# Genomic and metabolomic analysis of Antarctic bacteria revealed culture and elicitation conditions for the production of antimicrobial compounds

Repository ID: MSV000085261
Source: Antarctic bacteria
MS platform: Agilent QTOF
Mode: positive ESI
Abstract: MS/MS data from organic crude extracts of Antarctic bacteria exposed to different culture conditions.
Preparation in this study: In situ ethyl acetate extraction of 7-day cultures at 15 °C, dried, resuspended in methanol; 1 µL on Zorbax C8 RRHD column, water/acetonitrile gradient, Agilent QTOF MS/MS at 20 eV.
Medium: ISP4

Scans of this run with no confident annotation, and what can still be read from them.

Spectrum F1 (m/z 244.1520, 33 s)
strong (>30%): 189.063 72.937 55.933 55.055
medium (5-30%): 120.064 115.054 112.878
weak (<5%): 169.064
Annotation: The ion is C12H22NO4+. A better scan would help confirm this. Some main peaks are unassigned, so the spectrum may be mixed.

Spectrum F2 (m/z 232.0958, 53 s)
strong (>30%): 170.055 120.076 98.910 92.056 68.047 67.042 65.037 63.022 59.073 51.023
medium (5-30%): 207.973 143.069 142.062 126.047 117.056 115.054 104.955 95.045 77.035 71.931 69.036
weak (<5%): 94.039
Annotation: Ion formula probably C13H14NO3+.

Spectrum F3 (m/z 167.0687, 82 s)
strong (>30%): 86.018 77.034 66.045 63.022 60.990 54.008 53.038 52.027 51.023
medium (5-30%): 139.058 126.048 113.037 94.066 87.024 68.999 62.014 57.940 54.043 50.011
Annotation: Ion formula probably C9H11O3+. A better scan would help confirm this.

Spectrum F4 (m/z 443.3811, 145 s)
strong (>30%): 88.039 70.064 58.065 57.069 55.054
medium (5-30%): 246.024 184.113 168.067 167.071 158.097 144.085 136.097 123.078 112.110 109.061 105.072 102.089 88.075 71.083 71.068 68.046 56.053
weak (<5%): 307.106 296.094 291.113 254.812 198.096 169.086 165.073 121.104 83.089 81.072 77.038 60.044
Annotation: Fragments with one fitting formula: 112.110 C7H14N+, 88.075 C4H10NO+, 88.039 C3H6NO2+, 70.064 C4H8N+, 58.065 C3H8N+, 57.069 C4H9+, 55.054 C4H7+. Ranked ion formulas (unconfirmed): C25H51N2O4+ (67% of fragment height). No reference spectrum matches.

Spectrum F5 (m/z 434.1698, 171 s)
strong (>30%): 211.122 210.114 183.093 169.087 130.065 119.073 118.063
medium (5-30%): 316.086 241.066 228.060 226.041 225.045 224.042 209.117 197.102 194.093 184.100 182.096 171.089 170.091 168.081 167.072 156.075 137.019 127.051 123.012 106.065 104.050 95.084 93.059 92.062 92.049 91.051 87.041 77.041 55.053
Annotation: Fragments with one fitting formula: 130.065 C9H8N+, 55.053 C4H7+. Ranked ion formulas (unconfirmed): C24H24N3O5+ (92% of fragment height). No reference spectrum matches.
